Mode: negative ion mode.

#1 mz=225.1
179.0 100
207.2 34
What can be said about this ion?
Best ion formula, uncertain: C7H13O8-. This scan alone may not settle the call. RT = 1752 s Energy setting: 35.

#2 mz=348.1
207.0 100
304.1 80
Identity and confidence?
[M-H]- of C16H19N3O4S; a weak lead is Ampicillin, CC1(C)SC2C(NC(=O)C(N)c3ccccc3)C(=O)N2C1C(=O)O or something close to it. This scan alone may not settle the call. RT = 1752 s Energy setting: 35.
Candidates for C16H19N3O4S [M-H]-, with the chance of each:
- Ampicillin, CC1(C)SC2C(NC(=O)C(N)c3ccccc3)C(=O)N2C1C(=O)O (0.68)
- Penicillin T, CC1(C)SC2C(NC(=O)Cc3ccc(N)cc3)C(=O)N2C1C(=O)O (0.03)
- not listed (0.29)

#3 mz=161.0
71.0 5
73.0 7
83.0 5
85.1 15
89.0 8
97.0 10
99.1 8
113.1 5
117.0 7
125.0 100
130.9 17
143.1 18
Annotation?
Best ion formula, uncertain: C6H3Cl2O-. Possibly formed in the source. RT = 1755 s Energy setting: 35.

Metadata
Listed for the study as a whole: Jatropha curcas, blank sample
MS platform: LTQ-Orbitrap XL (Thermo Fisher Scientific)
This injection: organism: Jatropha curcas; tissue: fruit; isolate: KDRI2022_SE15_JC0001
Data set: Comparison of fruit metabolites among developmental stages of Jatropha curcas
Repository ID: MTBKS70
